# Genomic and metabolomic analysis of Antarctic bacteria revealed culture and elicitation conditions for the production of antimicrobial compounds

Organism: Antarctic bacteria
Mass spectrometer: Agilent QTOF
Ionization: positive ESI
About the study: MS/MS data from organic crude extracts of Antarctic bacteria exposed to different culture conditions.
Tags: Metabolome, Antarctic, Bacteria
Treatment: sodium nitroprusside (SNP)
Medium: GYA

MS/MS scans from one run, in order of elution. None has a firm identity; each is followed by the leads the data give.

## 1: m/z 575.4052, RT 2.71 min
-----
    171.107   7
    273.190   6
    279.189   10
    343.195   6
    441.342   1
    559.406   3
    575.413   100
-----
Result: Ion formula probably C29H60NaO9+. Another ion of the same compound would help confirm this.

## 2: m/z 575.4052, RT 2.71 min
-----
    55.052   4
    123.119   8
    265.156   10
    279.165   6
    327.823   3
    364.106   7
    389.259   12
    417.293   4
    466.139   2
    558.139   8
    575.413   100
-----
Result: Ion formula probably C29H60NaO9+. Another ion of the same compound would help confirm this.

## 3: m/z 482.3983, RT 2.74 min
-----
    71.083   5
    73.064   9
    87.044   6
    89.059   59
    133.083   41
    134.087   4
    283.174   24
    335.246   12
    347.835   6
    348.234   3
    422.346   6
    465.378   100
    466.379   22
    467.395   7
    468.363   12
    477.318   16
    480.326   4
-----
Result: Ion C25H56NO7+, likely [M+NH4]+ of C25H52O7; structure open. This scan alone may not settle the call. Estimated probability 0.77.
Fragment ions: 73.064 C4H9O+ | 87.044 C4H7O2+ | 283.174 C12H27O7+ | 422.346 C22H48NO6+ | 465.378 C25H53O7+
Candidates for C25H52O7 [M+NH4]+, with the chance of each: CCCCCCCCCCCCCOCCOCCOCCOCCOCCOCCO 0.24 | CC(C)CCCCCCCCCCOCCOCCOCCOCCOCCOCCO 0.11 | other 0.65
